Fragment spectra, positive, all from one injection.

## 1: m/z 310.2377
81.0687 10%; 95.0841 18%; 113.0945 18%; 116.0691 10%; 137.0960 13% (C9H13O+ loss of C9H19NO2); 159.1168 10% (C12H15+ loss of C6H17NO3); 175.1117 10%; 193.1222 14% (C12H17O2+ loss of C6H15NO); 199.1480 11% (C15H19+ loss of C3H13NO3); 219.1381 44%; 237.1485 26% (C14H21O3+ loss of C4H11N); 257.1899 10% (C18H25O+ loss of 2 H2O + NH3); 275.2003 48% (C18H27O2+ loss of H2O + NH3); 293.2108 100% (C18H29O3+ loss of NH3)
Annotation: C18H32NO3+; most likely C18H28O3 as [M+NH4]+. No structure assigned. Confidence 0.88. Eluted at 8.7 min.

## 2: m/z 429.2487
81.0700 24% (C6H9+); 95.0854 28% (C7H11+); 107.0854 29% (C8H11+); 109.0648 29% (C7H9O+); 119.0857 27% (C9H11+); 121.1012 24%; 133.1010 26% (C10H13+); 135.0804 32% (C9H11O+); 145.1011 31% (C11H13+); 209.1168 46% (C12H17O3+); 237.1114 100% (C13H17O4+ loss of C9H20O4); 293.1759 36%; 411.1698 29%; 411.2221 48%
Annotation: Tentative composition C22H37O8+. Confidence 0.73. Eluted at 8.3 min.

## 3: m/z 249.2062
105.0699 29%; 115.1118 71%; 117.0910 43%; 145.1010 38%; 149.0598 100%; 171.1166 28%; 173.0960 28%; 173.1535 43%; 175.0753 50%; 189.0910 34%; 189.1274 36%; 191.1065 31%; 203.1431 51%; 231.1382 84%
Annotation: C13H29O4+; most likely C13H28O4 as [M+H]+. No structure assigned. Eluted at 8.1 min.

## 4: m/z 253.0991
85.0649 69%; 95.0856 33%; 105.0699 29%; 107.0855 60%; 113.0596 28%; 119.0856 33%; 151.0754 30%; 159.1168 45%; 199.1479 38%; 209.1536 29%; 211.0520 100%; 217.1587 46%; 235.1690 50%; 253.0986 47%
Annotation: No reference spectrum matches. Ranked ion formulas (unconfirmed): C14H18ClO2+, score 0.24. Neutral losses: C3H6 to 211.0520. Fragments with one fitting formula: 159.1168 C12H15+, 151.0754 C9H11O2+, 119.0856 C9H11+, 113.0596 C6H9O2+, 107.0855 C8H11+, 105.0699 C8H9+, 95.0856 C7H11+, 85.0649 C5H9O+. Eluted at 8.1 min.

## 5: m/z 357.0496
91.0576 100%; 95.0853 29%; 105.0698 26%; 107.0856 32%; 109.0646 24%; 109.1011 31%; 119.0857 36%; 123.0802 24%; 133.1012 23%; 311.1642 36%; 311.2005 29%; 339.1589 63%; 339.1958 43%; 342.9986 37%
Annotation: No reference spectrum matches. Formula: undetermined. Fragments with one fitting formula: 133.1012 C10H13+, 123.0802 C8H11O+, 119.0857 C9H11+, 109.1011 C8H13+, 109.0646 C7H9O+, 107.0856 C8H11+, 105.0698 C8H9+, 95.0853 C7H11+. Eluted at 8.4 min.

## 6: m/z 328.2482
85.0285 4%; 107.0491 10% (C7H7O+); 135.0804 100% (C9H11O+ loss of C9H23NO3); 147.0804 2%; 161.0961 4%; 173.0961 10% (C12H13O+ loss of C6H21NO3); 176.1281 5% (C8H18NO3+ loss of C10H16O); 234.1125 25%; 279.1228 2%; 293.1748 2%; 310.1464 2%; 328.2496 7% (C18H34NO4+ (precursor))
Annotation: Composition C18H34NO4+; not identified further. A better scan would help confirm this. Confidence 0.90. Eluted at 8.1 min.

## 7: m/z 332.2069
81.0699 33% (C6H9+); 95.0854 37% (C7H11+); 109.1012 24% (C8H13+); 113.0597 100% (C6H9O2+); 131.0853 20% (C10H11+); 133.1012 20% (C10H13+ loss of C6H17NO6); 145.1007 20% (C11H13+ loss of C5H17NO6); 149.0600 27% (C9H9O2+ loss of C7H21NO4); 269.1538 28%; 297.1486 25%; 314.1439 20%; 314.1821 43%; 315.1595 54%; 315.1956 21%
Annotation: Tentative composition C16H30NO6+. Another ion of the same compound would help confirm this. Confidence 0.85. Eluted at 8.7 min.

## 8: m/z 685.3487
107.0491 8% (C7H7O+); 130.0497 3%; 135.0803 89% (C9H11O+); 156.0655 7% (C7H10NO3+); 161.0961 6% (C11H13O+); 173.0962 13% (C12H13O+); 208.1329 2%; 234.1125 2%; 250.1077 2%; 267.1378 3%; 290.1394 5% (C16H20NO4+); 384.1807 22% (C22H26NO5+); 551.2746 3%; 685.3484 100% (C40H49N2O8+ (precursor))
Annotation: C40H49N2O8+; most likely C40H48N2O8 as [M+H]+. No structure assigned. Class: Benzene and substituted derivatives. Confidence 0.89. Eluted at 8.6 min.
Chance of each structure for C40H48N2O8 [M+H]+: CC(C)(c1ccc(O)cc1)c1ccc(OCC(O)CNC(=O)CCC(=O)NCC(O)COc2ccc(C(C)(C)c3ccc(O)cc3)cc2)cc1 (in silico), p=0.22; none of these, p=0.78

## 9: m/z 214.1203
81.0699 12% (C6H9+ loss of C6H8NNaO); 85.0649 7% (C5H9O+ loss of C7H8NNa); 95.0856 18% (C7H11+ loss of C5H6NNaO); 102.0009 10%; 109.1015 11% (C8H13+ loss of C4H4NNaO); 116.1433 24%; 121.1012 6%; 122.1056 7%; 135.1162 8% (C10H15+ loss of C2H2NNaO); 161.1326 18% (C12H17+ loss of NNaO); 196.1688 8%; 197.1170 15% (C12H16NNa+•); 198.9822 16%; 214.1214 100% (C12H17NNaO+ (precursor))
Annotation: Composition C12H17NNaO+; not identified further. Another ion of the same compound would help confirm this. Confidence 0.96. Eluted at 7.9 min.

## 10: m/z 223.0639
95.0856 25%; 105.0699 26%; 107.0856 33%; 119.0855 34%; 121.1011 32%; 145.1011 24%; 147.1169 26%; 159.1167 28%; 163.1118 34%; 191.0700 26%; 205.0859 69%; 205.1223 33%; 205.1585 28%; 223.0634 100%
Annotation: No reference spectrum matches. Formula: undetermined. Fragments with one fitting formula: 119.0855 C9H11+, 107.0856 C8H11+, 105.0699 C8H9+, 95.0856 C7H11+. Eluted at 8.2 min.

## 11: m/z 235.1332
105.0699 15% (C8H9+ loss of C6H10O3); 107.0856 15% (C8H11+ loss of C6H8O3); 119.0855 25% (C9H11+ loss of C5H8O3); 121.1012 15%; 133.1012 21% (C10H13+ loss of C4H6O3); 147.1169 15% (C11H15+ loss of C3H4O3); 157.1012 12% (C12H13+ loss of C2H6O3); 159.1170 14% (C12H15+ loss of C2H4O3); 161.0962 26% (C11H13O+ loss of C3H6O2); 175.1118 17% (C12H15O+ loss of C2H4O2); 189.1274 13% (C13H17O+ loss of CH2O2); 217.1232 15% (C14H17O2+ loss of H2O); 217.1588 31%; 235.1326 100% (C14H19O3+ (precursor))
Annotation: Composition C14H19O3+; not identified further. Confidence 1.00. Eluted at 8.0 min.

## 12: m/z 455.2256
95.0854 5% (C7H11+); 107.0854 4% (C8H11+); 119.0854 5% (C9H11+); 121.1012 6%; 125.0959 5% (C8H13O+); 133.1013 4% (C10H13+); 135.0806 4% (C9H11O+); 145.1015 4% (C11H13+); 161.0965 4% (C11H13O+); 189.1125 4% (C9H17O4+); 211.0941 17% (C9H16NaO4+); 267.1201 12% (C12H20NaO5+ loss of C9H16O4); 420.2083 4%; 455.2259 100% (C21H36NaO9+ (precursor))
Annotation: Tentative composition C21H36NaO9+. Confidence 0.58. Eluted at 7.9 min.

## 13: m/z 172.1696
116.1070 19% (C6H14NO+ loss of C4H8); 130.1590 18% (C8H20N+ loss of C2H2O); 172.1695 100% (C10H22NO+ (precursor))
Annotation: C10H22NO+; most likely C10H21NO as [M+H]+. No structure assigned. Confidence 0.99. Eluted at 8.4 min.
Chance of each structure for C10H21NO [M+H]+: N,N-Dibutylacetamide, CCCCN(CCCC)C(C)=O, p=0.39; none of these, p=0.61

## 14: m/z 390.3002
95.0854 7% (C7H11+); 107.0857 5% (C8H11+); 109.1012 7% (C8H13+); 121.1010 6%; 219.1746 21% (C15H23O+ loss of C9H17NO2); 236.1494 5%; 247.0966 8%; 322.2375 25% (C19H32NO3+ loss of C5H8); 327.1915 5%; 355.1534 7%; 355.1917 19%; 373.1620 8%; 373.2021 9%; 390.3004 100% (C24H40NO3+ (precursor))
Annotation: Tentative composition C24H40NO3+. Confidence 0.79. Eluted at 8.1 min.

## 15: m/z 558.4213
99.0804 4% (C6H11O+); 101.0962 4% (C6H13O+); 115.0754 11% (C6H11O2+); 117.0910 100% (C6H13O2+); 175.1328 40% (C9H19O3+); 233.1748 14% (C12H25O4+); 291.2167 3%; 541.3940 4%
Annotation: Tentatively PPG (9), CC(O)COC(C)COC(C)COC(C)COC(C)COC(C)COC(C)COC(C)COC(C)CO (C27H56O10, [M+NH4]+). Confidence 0.67. Eluted at 8.4 min.
Chance of each structure for C27H56O10 [M+NH4]+: PPG (9), CC(O)COC(C)COC(C)COC(C)COC(C)COC(C)COC(C)COC(C)COC(C)CO, p=0.67; none of these, p=0.33

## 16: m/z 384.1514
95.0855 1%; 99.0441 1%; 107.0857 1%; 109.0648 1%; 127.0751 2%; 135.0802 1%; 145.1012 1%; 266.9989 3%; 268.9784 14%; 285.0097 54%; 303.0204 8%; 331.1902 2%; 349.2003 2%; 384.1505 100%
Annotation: Reads as siloxane background ion. Confidence 0.95. Eluted at 8.3 min.

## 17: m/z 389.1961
95.0854 12% (C7H11+); 107.0855 12% (C8H11+); 109.0647 11% (C7H9O+); 119.0856 10% (C9H11+); 123.0806 11% (C8H11O+); 145.1012 10% (C11H13+); 209.0267 24%; 325.1800 16% (C21H25O3+ loss of CH2O2 + H2O); 343.1907 18% (C21H27O4+ loss of CH2O2); 353.1749 13% (C22H25O4+ loss of 2 H2O); 371.1453 10%; 371.1848 32% (C22H27O5+ loss of H2O); 371.2236 14%; 389.1939 100% (C22H29O6+ (precursor))
Annotation: C22H29O6+; most likely C22H28O6 as [M+H]+. No structure assigned. Confidence 0.85. Eluted at 7.7 min.
Chance of each structure for C22H28O6 [M+H]+: Quassin, COC1=CC(C)C2CC3OC(=O)CC4C(C)=C(OC)C(=O)C(C2(C)C1=O)C34C, p=0.08; COC1=CC(C)C2CC3OC(=O)C=C4C(C)C5OCOC5C(C43C)C2(C)C1=O, p=0.06; CC12CCC(=O)C=C1CCC1C2C(=O)CC2(C)C1CCC21OC(=O)C(O)C1O, p=0.03; none of these, p=0.83

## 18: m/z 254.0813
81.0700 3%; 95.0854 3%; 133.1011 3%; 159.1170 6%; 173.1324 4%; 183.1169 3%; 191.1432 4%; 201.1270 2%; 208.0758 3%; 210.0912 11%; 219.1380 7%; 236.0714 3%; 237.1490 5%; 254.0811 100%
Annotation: Tentative composition C15H12NO3+. Eluted at 8.2 min.

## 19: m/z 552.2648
87.0441 28% (C4H7O2+); 105.0546 6% (C4H9O3+); 155.0702 100% (C8H11O3+); 158.1539 2%; 173.0809 23% (C8H13O4+); 191.0913 9% (C8H15O5+); 241.1069 12% (C12H17O5+); 259.1175 24% (C12H19O6+); 277.1281 10% (C12H21O7+); 345.1545 12% (C16H25O8+); 363.1646 7% (C16H27O9+ loss of C8H15NO4); 431.1927 2%; 449.2000 2%
Annotation: Likely CC(O)CC(=O)OC(C)CC(=O)OC(C)CC(=O)OC(C)CC(=O)OC(C)CC(=O)OC(C)CC(=O)O (C24H38O13, [M+NH4]+). Confidence 0.76. Eluted at 8.1 min.
Chance of each structure for C24H38O13 [M+NH4]+: CC(O)CC(=O)OC(C)CC(=O)OC(C)CC(=O)OC(C)CC(=O)OC(C)CC(=O)OC(C)CC(=O)O, p=0.76; none of these, p=0.24

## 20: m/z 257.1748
81.0699 35% (C6H9+ loss of C8H16O4); 85.0647 24% (C5H9O+ loss of C9H16O3); 95.0855 41% (C7H11+ loss of C7H14O4); 107.0853 26% (C8H11+ loss of C6H14O4); 109.1011 41% (C8H13+ loss of C6H12O4); 113.0596 32% (C6H9O2+ loss of C8H16O2); 119.0854 46% (C9H11+ loss of C5H14O4); 123.0802 30% (C8H11O+ loss of C6H14O3); 133.1010 28% (C10H13+ loss of C4H12O4); 175.1479 65% (C13H19+ loss of CH6O4); 193.1586 44% (C13H21O+ loss of CH2O2 + H2O); 203.1431 27% (C14H19O+ loss of 3 H2O); 221.1533 34% (C14H21O2+ loss of 2 H2O); 257.1746 100% (C14H25O4+ (precursor))
Annotation: A weak lead: FA 14:2;O2, C14H24O4, [M+H]+. Confidence 0.63. Eluted at 8.7 min.

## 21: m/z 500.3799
99.0806 4% (C6H11O+); 101.0961 3%; 115.0755 8% (C6H11O2+); 117.0910 100% (C6H13O2+); 175.1329 43% (C9H19O3+); 233.1748 14% (C12H25O4+); 251.1853 3%; 291.2166 4%; 309.2265 3%; 447.3475 2%; 483.3524 7% (C24H51O9+ loss of NH3)
Annotation: Likely PPG (8), CC(O)COC(C)COC(C)COC(C)COC(C)COC(C)COC(C)COC(C)CO (C24H50O9, [M+NH4]+). Confidence 0.77. Eluted at 7.7 min.
Chance of each structure for C24H50O9 [M+NH4]+: PPG (8), CC(O)COC(C)COC(C)COC(C)COC(C)COC(C)COC(C)COC(C)CO, p=0.77; OCCCOCCCOCCCOCCCOCCCOCCCOCCCOCCCO, p=0.05; CC(O)COC(C)COC(C)COC(C)COCC(C)OCC(C)OCC(C)OCC(C)O, p=0.04; none of these, p=0.14

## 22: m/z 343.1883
83.0857 50% (C6H11+); 89.0598 12% (C4H9O2+); 98.9842 93% (H4O4P+); 101.0961 59% (C6H13O+); 124.9999 33% (C2H6O4P+); 143.0104 88% (C2H8O5P+); 169.0260 7% (C4H10O5P+ loss of C10H22O2); 175.1118 11% (C12H15O+ loss of C2H17O6P); 176.1150 13%; 187.0366 9% (C4H12O6P+ loss of C10H20O); 199.0730 31% (C6H16O5P+ loss of C8H16O2); 243.0993 100% (C8H20O6P+ loss of C6H12O); 299.1617 5% (C12H28O6P+ loss of C2H4O); 343.1898 21% (C14H32O7P+ (precursor))
Annotation: Tentatively bis(2-butoxyethyl) 2-hydroxyethyl phosphate, CCCCOCCOP(=O)(OCCO)OCCOCCCC (C14H31O7P, [M+H]+). Confidence 0.63. Eluted at 8.2 min.
Chance of each structure for C14H31O7P [M+H]+: bis(2-butoxyethyl) 2-hydroxyethyl phosphate, CCCCOCCOP(=O)(OCCO)OCCOCCCC, p=0.63; CCCCOCCOCCOP(=O)(O)OCCOCCCC (in silico), p=0.05; none of these, p=0.32

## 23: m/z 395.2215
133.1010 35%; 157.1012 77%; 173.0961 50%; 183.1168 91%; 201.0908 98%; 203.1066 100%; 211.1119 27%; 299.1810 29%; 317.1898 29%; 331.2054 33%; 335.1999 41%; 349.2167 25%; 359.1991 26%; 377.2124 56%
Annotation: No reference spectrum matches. Ranked ion formulas (unconfirmed): C25H31O4+, score 0.81; C17H35N2O6S+, score 0.18. Assuming C25H31O4+: fragment formulas: 377.2124 C25H29O3+, 349.2167 C24H29O2+, 335.1999 C23H27O2+, 331.2054 C24H27O+, 317.1898 C23H25O+, 211.1119 C15H15O+, 203.1066 C13H15O2+, 201.0908 C13H13O2+, 183.1168 C14H15+, 173.0961 C12H13O+, 157.1012 C12H13+, 133.1010 C10H13+. Neutral losses: 2 H2O to 359.1991, CH2O2 to 349.2167, C2H4O2 to 335.1999, CH2O2 + H2O to 331.2054. Eluted at 8.6 min.

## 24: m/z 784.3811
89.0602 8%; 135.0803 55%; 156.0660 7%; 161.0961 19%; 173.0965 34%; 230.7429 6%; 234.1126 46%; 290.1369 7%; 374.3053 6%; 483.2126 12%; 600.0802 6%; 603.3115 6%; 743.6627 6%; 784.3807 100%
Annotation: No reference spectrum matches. Formula: undetermined. Fragments with one fitting formula: 156.0660 C7H10NO3+, 135.0803 C9H11O+, 89.0602 C4H9O2+. Eluted at 8.5 min.

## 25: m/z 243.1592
81.0701 16% (C6H9+ loss of C7H14O4); 95.0856 26% (C7H11+ loss of C6H12O4); 105.0699 11% (C8H9+ loss of C5H14O4); 119.0856 18% (C9H11+ loss of C4H12O4); 123.0803 12% (C8H11O+ loss of C5H12O3); 133.1011 15% (C10H13+ loss of C3H10O4); 137.1324 12% (C10H17+ loss of C3H6O4); 161.1325 76% (C12H17+ loss of CH6O4); 171.1167 15% (C13H15+ loss of H8O4); 179.1430 43% (C12H19O+ loss of CH2O2 + H2O); 189.1275 25% (C13H17O+ loss of 3 H2O); 207.1381 12% (C13H19O2+ loss of 2 H2O); 226.1593 11%; 243.1590 100% (C13H23O4+ (precursor))
Annotation: A weak lead: FA 13:2;O2, C13H22O4, [M+H]+. Confidence 0.51. Eluted at 7.8 min.

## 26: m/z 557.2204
99.0441 2% (C5H7O2+); 107.0861 2% (C8H11+); 127.0359 2% (C4H8NaO3+); 158.1534 2%; 195.0626 22% (C8H12NaO4+); 213.0729 11% (C8H14NaO5+); 281.0995 36% (C12H18NaO6+); 281.1306 2%; 299.1102 18% (C12H20NaO7+); 367.1362 21% (C16H24NaO8+ loss of C8H14O5); 385.1471 14% (C16H26NaO9+ loss of C8H12O4); 453.1725 10% (C20H30NaO10+ loss of C4H8O3); 471.1815 8%; 557.2185 100% (C24H38NaO13+ (precursor))
Annotation: Likely CC(O)CC(=O)OC(C)CC(=O)OC(C)CC(=O)OC(C)CC(=O)OC(C)CC(=O)OC(C)CC(=O)O (C24H38O13, [M+Na]+). Confidence 0.78. Eluted at 8.1 min.
Chance of each structure for C24H38O13 [M+Na]+: CC(O)CC(=O)OC(C)CC(=O)OC(C)CC(=O)OC(C)CC(=O)OC(C)CC(=O)OC(C)CC(=O)O, p=0.78; none of these, p=0.22

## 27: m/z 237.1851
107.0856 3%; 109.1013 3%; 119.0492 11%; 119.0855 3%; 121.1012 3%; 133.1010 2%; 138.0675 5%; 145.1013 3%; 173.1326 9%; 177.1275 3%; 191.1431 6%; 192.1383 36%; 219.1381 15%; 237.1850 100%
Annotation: C15H25O2+; most likely C15H24O2 as [M+H]+. No structure assigned. Eluted at 7.8 min.

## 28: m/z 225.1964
81.0700 3% (C6H9+ loss of C7H16N2O); 83.0857 6% (C6H11+ loss of C7H14N2O); 95.0855 3% (C7H11+ loss of C6H14N2O); 100.1121 36% (C6H14N+ loss of C7H11NO); 107.0856 3% (C8H11+ loss of C5H14N2O); 109.0649 3% (C7H9O+ loss of C6H16N2); 109.1012 4% (C8H13+ loss of C5H12N2O); 119.0856 2% (C9H11+ loss of C4H14N2O); 121.1011 2%; 123.0803 3% (C8H11O+ loss of C5H14N2); 143.1178 7% (C7H15N2O+ loss of C6H10); 179.1432 3% (C12H19O+ loss of CH6N2); 207.1378 4%; 225.1961 100% (C13H25N2O+ (precursor))
Annotation: Tentatively Dicyclohexylurea, O=C(NC1CCCCC1)NC1CCCCC1 (C13H24N2O, [M+H]+). Confidence 0.70. Eluted at 8.5 min.
Chance of each structure for C13H24N2O [M+H]+: Dicyclohexylurea, O=C(NC1CCCCC1)NC1CCCCC1, p=0.70; none of these, p=0.30

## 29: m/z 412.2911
87.0442 100% (C4H7O2+); 107.0855 8% (C8H11+); 117.0910 96% (C6H13O2+); 135.0804 9% (C9H11O+); 175.1330 38% (C9H19O3+); 203.1065 9% (C13H15O2+); 233.1750 10% (C12H25O4+ loss of C7H17NO4); 287.1659 8%; 315.1594 25%; 349.1643 12%; 359.1855 8%; 377.1580 20%; 377.1972 13%; 395.1651 8%
Annotation: C19H42NO8+; most likely C19H38O8 as [M+NH4]+. No structure assigned. A better scan would help confirm this. Confidence 0.87. Eluted at 7.7 min.
Chance of each structure for C19H38O8 [M+NH4]+: CC(O)COC(C)COC(C)COC(C)COC(C)COC(C)COC=O (in silico), p=0.11; CC(COC(C)COC(C)COC(C)COC(C)COC(C)CO)OC=O (in silico), p=0.05; none of these, p=0.84

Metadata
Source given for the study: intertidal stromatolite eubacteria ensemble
Mass spectrometer: Q Exactive
Preparation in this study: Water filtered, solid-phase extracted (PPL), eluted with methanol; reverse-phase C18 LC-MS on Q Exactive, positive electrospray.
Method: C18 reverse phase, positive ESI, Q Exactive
Setting: stromatolite barrage pool
Extract: methanol (100%)
Material: pool water (dissolved organic matter)
Site: S4
Dataset: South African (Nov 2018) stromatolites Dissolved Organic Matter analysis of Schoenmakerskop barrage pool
